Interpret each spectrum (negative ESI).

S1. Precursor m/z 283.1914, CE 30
283.1920 = 1000 = C16H27O4- (precursor)
265.1801 = 288 = C16H25O3- (H2O lost)
201.0254 = 527
199.1326 = 211
112.9383 = 204
83.0507 = 272 = C5H7O-
59.0136 = 406 = C2H3O2-
Result: The ion is C16H27O4-. This scan alone may not settle the call. (p = 0.92) The spectrum may be mixed. Retention time: 1.0 min.

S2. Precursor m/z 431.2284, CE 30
218.9077 = 233
155.8153 = 256
87.0087 = 401 = C3H3O3-
59.0139 = 1000 = C2H3O2-
Result: Ion formula probably C21H35O9-. (p = 0.64) The spectrum may be mixed. Retention time: 1.0 min.

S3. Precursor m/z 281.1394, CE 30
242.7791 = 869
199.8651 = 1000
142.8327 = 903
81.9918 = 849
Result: Ion formula probably C15H21O5-. This scan alone may not settle the call. The spectrum may be mixed. Retention time: 1.0 min.

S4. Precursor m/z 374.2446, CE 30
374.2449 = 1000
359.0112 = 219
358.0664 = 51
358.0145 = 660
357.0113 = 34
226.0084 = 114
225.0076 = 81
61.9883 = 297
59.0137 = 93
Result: Probably not a sample metabolite as such: magnesium adduct ion, MgC17H38N2O3S-. (p = 0.55) The spectrum may be mixed. Retention time: 1.0 min.

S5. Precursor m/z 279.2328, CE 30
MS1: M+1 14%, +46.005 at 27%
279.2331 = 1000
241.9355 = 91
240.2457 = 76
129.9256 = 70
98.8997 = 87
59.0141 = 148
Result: The ion is C18H31O2-. This scan alone may not settle the call. Retention time: 1.0 min.

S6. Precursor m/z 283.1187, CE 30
265.1822 = 513
201.0251 = 1000
127.0393 = 536 = C6H7O3- (C8H12O3 lost)
99.0452 = 590 = C5H7O2- (C9H12O4 lost)
83.0505 = 623 = C5H7O-
74.0579 = 451
59.0138 = 932 = C2H3O2-
Result: The ion is C14H19O6-. Another ion of the same compound would help confirm this. (p = 0.93) The spectrum may be mixed. Retention time: 1.0 min.

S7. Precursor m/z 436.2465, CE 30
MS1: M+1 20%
436.2476 = 1000 = C20H39NO7P- (precursor)
418.9623 = 146
361.6821 = 87
171.0070 = 196 = C3H8O6P-
161.1454 = 85
78.9589 = 111 = O3P-
61.9883 = 118
Result: Ion formula probably C20H39NO7P-. This scan alone may not settle the call. (p = 0.72). Retention time: 1.0 min.

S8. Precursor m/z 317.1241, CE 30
317.1229 = 107 = C14H21O8- (precursor)
298.9895 = 102
284.9752 = 312
235.9737 = 125
234.9782 = 116
229.1600 = 115
217.8461 = 81
212.7538 = 79
127.0771 = 79 = C7H11O2- (C7H10O6 lost)
99.0454 = 243 = C5H7O2-
87.0089 = 85 = C3H3O3-
66.8845 = 78
59.0138 = 1000 = C2H3O2-
58.0055 = 80
57.0345 = 138 = C3H5O-
Result: Ion formula probably C14H21O8-. This scan alone may not settle the call. (p = 0.82) The spectrum may be mixed. Retention time: 1.0 min.

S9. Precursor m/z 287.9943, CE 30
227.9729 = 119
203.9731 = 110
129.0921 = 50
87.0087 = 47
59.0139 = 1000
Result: Formula candidates: C8H8N3O5P2- 0.15. Precursor loses C2H4O2 to 227.9729. Retention time: 1.0 min.

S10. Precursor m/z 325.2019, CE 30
312.7917 = 164
177.0957 = 236
167.1345 = 146
100.0784 = 149
59.0139 = 1000 = C2H3O2-
Result: Ion formula probably C18H29O5-. (p = 0.70) The spectrum may be mixed. Retention time: 1.0 min.

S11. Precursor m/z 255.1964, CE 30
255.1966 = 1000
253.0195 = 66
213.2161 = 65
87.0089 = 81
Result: The ion is C15H27O3-. The spectrum may be mixed. Retention time: 1.0 min.

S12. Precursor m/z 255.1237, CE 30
173.0454 = 801 = C7H9O5- (C6H10 lost)
143.9849 = 631
87.0087 = 1000 = C3H3O3- (C10H16O2 lost)
59.9118 = 558
Result: Ion formula probably C13H19O5-. (p = 0.79) The spectrum may be mixed. Retention time: 1.0 min.

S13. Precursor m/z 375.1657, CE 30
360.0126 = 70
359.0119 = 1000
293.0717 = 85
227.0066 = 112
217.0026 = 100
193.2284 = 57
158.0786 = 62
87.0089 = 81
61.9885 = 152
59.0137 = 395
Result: Ion formula probably C17H27O9-. This scan alone may not settle the call. Much of the strong signal is not assigned to this ion. The spectrum may be mixed. Retention time: 1.0 min.

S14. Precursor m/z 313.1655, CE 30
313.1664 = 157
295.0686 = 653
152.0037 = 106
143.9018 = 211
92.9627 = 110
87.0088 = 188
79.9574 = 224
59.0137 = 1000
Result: The ion is C16H25O6-. This scan alone may not settle the call. The spectrum may be mixed. Retention time: 1.0 min.

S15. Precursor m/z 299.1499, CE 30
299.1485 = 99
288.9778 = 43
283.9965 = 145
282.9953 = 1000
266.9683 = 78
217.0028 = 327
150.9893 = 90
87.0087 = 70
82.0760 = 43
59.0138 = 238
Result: Ion formula probably C15H23O6-. Another ion of the same compound would help confirm this. The spectrum may be mixed. Retention time: 1.0 min.

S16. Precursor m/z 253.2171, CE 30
253.2181 = 1000 = C16H29O2- (precursor)
209.1553 = 883 = C13H21O2- (C3H8 lost)
89.0243 = 138
Result: The ion is C16H29O2-. This scan alone may not settle the call. (p = 0.98) The spectrum may be mixed. Retention time: 1.0 min.

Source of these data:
Organism: Caenorhabditis elegans
Acquired on: Thermo Orbitrap ID-X Tribrid
Method: negative mode lipidomics, C18
Genotype: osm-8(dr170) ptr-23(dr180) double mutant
Material: whole worms (day 1 adults)
Time: day 1 adult
Medium: NGM plates with OP50, 51 mM NaCl
Sample: sample source: C.Elegans tissue
Title: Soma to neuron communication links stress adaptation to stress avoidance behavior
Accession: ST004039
